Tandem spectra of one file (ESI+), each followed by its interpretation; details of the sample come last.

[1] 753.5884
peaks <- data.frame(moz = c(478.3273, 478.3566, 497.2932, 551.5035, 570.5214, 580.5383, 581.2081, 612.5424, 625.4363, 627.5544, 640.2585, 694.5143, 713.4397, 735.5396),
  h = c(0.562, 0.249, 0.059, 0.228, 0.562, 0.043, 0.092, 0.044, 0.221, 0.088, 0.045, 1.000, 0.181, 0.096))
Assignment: Losses from the precursor: C3H9N to 694.5143. Likely the lipid SM 36:1;O2 (C41H83N2O6P, [M+Na]+). This scan alone may not settle the call. (p = 0.81). tR 6.5 min.

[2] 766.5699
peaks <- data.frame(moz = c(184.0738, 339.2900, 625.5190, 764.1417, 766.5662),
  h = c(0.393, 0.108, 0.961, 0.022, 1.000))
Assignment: Formula: undetermined. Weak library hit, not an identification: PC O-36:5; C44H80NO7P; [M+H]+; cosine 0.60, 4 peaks. tR 6.5 min.

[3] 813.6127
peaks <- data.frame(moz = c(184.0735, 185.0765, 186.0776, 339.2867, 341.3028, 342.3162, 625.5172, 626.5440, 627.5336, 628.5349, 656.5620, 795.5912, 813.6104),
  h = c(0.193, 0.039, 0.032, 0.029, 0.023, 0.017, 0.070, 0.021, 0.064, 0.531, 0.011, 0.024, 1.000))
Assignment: C45H86N2O8P+; most likely C45H82NO8P as [M+NH4]+. No structure assigned. Class: Glycerophospholipids. (p = 0.87). tR 6.5 min.
Chance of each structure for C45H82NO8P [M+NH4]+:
PE-NMe2(18:0/20:4(5Z,8Z,11Z,14Z)), CCCCCC=CCC=CCC=CCC=CCCCC(=O)OC(COC(=O)CCCCCCCCCCCCCCCCC)COP(=O)(O)OCCN(C)C: 0.06
PE-NMe2(20:3(8Z,11Z,14Z)/18:1(9Z)), CCCCCC=CCC=CCC=CCCCCCCC(=O)OCC(COP(=O)(O)OCCN(C)C)OC(=O)CCCCCCCC=CCCCCCCCC: 0.05
other: 0.89

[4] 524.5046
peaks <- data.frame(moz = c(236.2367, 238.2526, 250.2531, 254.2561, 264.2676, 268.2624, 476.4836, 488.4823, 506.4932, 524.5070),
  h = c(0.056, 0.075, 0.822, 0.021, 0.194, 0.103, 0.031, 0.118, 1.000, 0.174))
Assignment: Losses from the precursor: H2O to 506.4932. Main product ions: 506.4932 C33H64NO2+, 264.2676 C18H34N+, 250.2531 C17H32N+. Tentatively the lipid Cer 33:1;O2 (C33H65NO3, [M+H]+). (p = 0.52). tR 6.5 min.

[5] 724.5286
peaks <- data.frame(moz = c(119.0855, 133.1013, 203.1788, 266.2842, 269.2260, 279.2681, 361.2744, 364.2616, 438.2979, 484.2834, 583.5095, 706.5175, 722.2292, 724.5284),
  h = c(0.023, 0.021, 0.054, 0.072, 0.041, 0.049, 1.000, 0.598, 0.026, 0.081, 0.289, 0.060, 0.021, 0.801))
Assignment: Losses from the precursor: C2H8NO4P to 583.5095. Assigned ions: 364.2616 C18H39NO4P+, 361.2744 C23H37O3+. Tentatively the lipid PE O-36:5 (C41H74NO7P, [M+H]+). (p = 0.59). tR 6.6 min.

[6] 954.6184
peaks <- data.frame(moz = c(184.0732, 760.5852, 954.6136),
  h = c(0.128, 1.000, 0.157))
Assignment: Best ion formula, uncertain: C53H90NNaO10P+. This ion alone may not settle the call. (p = 0.70). tR 6.7 min.

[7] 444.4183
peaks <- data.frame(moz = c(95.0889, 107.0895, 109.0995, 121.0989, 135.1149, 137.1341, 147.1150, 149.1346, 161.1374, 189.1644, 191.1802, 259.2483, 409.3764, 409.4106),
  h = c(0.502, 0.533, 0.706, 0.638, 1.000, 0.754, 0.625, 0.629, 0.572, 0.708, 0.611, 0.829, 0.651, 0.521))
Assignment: Formula: undetermined. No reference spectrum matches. tR 6.7 min.

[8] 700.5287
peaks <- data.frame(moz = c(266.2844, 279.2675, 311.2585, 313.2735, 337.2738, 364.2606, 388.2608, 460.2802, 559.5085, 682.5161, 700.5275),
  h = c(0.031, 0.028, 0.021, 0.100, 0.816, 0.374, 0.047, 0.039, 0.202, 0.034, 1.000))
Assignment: Losses from the precursor: C2H8NO4P to 559.5085. Fragment formulas: 682.5161 C39H73NO6P+, 559.5085 C37H67O3+, 388.2608 C20H39NO4P+, 364.2606 C18H39NO4P+, 337.2738 C21H37O3+, 313.2735 C19H37O3+. Tentatively the lipid PE O-34:3 (C39H74NO7P, [M+H]+). (p = 0.58). tR 6.7 min.

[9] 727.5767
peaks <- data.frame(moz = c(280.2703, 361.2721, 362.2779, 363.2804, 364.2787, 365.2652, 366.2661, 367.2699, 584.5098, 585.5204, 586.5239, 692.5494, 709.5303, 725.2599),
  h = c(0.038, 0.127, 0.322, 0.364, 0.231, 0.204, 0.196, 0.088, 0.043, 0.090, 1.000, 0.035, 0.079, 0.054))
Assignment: Tentative formulas, best first: C41H80N2O6P+ (77% of fragment height). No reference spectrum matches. tR 6.7 min.

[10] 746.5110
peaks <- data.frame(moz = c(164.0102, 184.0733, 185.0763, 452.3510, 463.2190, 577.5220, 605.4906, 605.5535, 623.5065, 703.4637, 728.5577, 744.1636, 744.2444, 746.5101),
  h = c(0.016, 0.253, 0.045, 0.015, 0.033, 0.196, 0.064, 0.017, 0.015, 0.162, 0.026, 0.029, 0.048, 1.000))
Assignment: Losses from the precursor: C2H8NO4P to 605.4906. Best ion formula, uncertain: C41H74NNaO7P+. Class: Glycerophospholipids. (p = 0.74). tR 6.7 min.

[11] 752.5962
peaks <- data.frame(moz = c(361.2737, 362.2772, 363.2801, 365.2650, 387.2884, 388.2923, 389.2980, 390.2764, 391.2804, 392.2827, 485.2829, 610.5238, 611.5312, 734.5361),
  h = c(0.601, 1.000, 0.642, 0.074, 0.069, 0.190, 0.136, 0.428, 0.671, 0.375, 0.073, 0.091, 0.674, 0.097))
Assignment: Best ion formula, uncertain: C42H84NNaO6P+. This ion alone may not settle the call. (p = 0.68). tR 6.7 min.

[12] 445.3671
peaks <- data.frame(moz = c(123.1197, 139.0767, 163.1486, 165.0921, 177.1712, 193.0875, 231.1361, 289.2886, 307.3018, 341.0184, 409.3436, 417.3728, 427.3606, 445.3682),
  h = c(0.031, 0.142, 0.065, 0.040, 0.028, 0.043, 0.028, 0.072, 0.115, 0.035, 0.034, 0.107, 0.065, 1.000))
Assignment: Losses from the precursor: CO to 417.3728. Best ion formula, uncertain: C29H49O3+. This scan alone may not settle the call. tR 6.7 min.

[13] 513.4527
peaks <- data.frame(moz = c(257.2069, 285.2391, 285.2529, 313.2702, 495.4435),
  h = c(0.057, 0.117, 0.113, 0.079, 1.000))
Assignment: Losses from the precursor: H2O to 495.4435. Tentative formulas, best first: C31H61O5+ (41% of fragment height); C32H57N4O+ (41% of fragment height). Top candidate: [M+H]+ of C31H60O5. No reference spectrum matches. tR 6.8 min.

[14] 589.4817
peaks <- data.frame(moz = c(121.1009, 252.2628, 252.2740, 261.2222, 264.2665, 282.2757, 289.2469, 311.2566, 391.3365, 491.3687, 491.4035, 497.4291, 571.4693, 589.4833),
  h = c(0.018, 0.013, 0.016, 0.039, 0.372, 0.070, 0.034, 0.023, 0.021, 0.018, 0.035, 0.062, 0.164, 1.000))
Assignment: Best ion formula, uncertain: C37H65O5+. This ion alone may not settle the call. tR 6.8 min.

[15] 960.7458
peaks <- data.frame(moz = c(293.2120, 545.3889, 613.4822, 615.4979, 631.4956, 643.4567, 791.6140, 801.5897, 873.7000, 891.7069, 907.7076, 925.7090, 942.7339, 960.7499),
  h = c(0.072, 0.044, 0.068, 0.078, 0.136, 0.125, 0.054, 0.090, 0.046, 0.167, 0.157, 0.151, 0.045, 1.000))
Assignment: Losses from the precursor: H2O to 942.7339, H2O + NH3 to 925.7090. Formula: undetermined. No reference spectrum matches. tR 6.8 min.

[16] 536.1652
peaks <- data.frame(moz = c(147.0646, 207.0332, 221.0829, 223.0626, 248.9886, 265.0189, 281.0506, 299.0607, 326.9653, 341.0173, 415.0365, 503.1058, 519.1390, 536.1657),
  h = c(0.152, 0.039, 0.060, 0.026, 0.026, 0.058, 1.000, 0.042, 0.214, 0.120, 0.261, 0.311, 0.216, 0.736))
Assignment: Likely siloxane background ion. (p = 0.95). tR 6.8 min.

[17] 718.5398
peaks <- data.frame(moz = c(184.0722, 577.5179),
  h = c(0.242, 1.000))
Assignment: Best ion formula, uncertain: C39H77NO8P+. Class: Glycerophospholipids. (p = 0.80). tR 6.8 min.

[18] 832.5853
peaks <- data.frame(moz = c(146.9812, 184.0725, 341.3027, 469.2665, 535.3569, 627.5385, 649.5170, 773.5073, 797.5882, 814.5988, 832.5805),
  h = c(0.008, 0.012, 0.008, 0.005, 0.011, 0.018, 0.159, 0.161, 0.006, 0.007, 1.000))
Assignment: Main product ions: 773.5073 C43H75NaO8P+, 535.3569 C31H52O5P+, 184.0725 C10H11NNaO+, 146.9812 C2H5NaO4P+. C46H84NNaO8P+; most likely C46H84NO8P as [M+Na]+. No structure assigned. Class: Glycerophospholipids. (p = 0.80). tR 6.8 min.

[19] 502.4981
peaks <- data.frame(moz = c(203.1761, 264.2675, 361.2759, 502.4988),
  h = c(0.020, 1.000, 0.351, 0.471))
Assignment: Best ion formula, uncertain: C34H64NO+. (p = 0.73). tR 6.8 min.

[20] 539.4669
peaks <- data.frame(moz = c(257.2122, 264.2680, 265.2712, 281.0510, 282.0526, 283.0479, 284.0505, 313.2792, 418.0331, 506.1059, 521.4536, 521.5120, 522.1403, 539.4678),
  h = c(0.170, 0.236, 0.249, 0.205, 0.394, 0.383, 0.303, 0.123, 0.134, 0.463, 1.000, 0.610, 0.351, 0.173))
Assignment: Best ion formula, uncertain: C33H63O5+. Much of the strong signal is not assigned to this ion. tR 6.9 min.

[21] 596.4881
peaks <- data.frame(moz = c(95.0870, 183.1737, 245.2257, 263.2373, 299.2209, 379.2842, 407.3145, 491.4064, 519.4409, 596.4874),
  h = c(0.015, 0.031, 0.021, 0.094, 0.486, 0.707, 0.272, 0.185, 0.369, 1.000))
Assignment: Main product ions: 379.2842 C23H39O4+, 299.2209 C17H31O4+. Best ion formula, uncertain: C35H66NO6+. tR 6.9 min.

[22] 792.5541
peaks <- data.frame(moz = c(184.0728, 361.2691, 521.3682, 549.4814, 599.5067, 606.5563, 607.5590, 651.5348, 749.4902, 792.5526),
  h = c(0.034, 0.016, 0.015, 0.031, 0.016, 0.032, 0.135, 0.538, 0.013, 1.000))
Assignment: Losses from the precursor: C2H8NO4P to 651.5348. Best ion formula, uncertain: C45H79NO8P+. Class: Glycerophospholipids. (p = 0.85). tR 6.9 min.

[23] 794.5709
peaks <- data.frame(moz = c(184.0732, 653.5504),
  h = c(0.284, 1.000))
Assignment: Losses from the precursor: C2H8NO4P to 653.5504. Best ion formula, uncertain: C45H81NO8P+. Class: Glycerophospholipids. (p = 0.82). tR 6.9 min.

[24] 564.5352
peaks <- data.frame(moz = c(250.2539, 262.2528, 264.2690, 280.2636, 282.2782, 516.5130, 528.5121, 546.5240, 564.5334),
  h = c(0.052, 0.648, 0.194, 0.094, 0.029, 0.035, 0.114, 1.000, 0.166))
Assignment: Losses from the precursor: H2O to 546.5240. Peaks explained: 546.5240 C36H68NO2+, 528.5121 C36H66NO+, 280.2636 C18H34NO+, 264.2690 C18H34N+, 262.2528 C18H32N+, 250.2539 C17H32N+. Tentatively the lipid Cer 36:2;O2 (C36H69NO3, [M+H]+). (p = 0.58). tR 6.9 min.

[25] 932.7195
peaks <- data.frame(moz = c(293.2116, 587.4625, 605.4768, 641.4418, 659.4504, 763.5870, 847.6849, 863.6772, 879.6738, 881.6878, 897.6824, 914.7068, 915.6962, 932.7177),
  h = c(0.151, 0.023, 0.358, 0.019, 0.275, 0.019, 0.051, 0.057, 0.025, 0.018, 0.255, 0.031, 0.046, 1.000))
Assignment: Losses from the precursor: NH3 to 915.6962, H2O + NH3 to 897.6824. Formula: undetermined. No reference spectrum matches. tR 7.0 min.

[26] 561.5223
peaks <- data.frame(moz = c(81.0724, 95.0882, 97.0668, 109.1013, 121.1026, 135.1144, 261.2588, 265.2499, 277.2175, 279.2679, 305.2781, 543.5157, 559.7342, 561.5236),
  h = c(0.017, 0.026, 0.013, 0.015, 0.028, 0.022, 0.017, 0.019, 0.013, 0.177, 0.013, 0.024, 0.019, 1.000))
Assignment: By mass alone: 109.1013 C8H13+. Tentative formulas, best first: C37H69O3+ (34% of fragment height). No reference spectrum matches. tR 7.1 min.

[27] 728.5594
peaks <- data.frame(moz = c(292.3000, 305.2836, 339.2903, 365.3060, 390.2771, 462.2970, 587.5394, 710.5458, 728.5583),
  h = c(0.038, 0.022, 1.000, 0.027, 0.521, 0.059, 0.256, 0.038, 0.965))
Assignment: Losses from the precursor: C2H8NO4P to 587.5394. Main product ions: 587.5394 C39H71O3+, 390.2771 C20H41NO4P+, 339.2903 C21H39O3+. Tentatively the lipid PE O-36:3 (C41H78NO7P, [M+H]+). (p = 0.56). tR 7.2 min.

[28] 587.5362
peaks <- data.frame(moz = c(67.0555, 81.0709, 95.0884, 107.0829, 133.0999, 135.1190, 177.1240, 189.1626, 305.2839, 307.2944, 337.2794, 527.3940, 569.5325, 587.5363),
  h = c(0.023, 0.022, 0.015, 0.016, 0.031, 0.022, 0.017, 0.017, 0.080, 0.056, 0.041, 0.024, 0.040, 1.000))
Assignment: Formula: undetermined. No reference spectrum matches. tR 7.2 min.

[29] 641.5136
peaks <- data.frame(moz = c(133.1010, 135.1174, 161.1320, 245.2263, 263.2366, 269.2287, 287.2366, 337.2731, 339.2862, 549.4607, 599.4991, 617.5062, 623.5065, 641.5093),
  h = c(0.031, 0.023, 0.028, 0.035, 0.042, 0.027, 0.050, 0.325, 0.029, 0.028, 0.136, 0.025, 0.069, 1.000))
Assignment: Losses from the precursor: H2O to 623.5065. By mass alone: 161.1320 C12H17+, 135.1174 C10H15+, 133.1010 C10H13+. Formula: undetermined. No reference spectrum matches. tR 7.2 min.

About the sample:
Study organism: Homo sapiens/Rattus norvegicus
This injection: method: QTOF positive mode
Study: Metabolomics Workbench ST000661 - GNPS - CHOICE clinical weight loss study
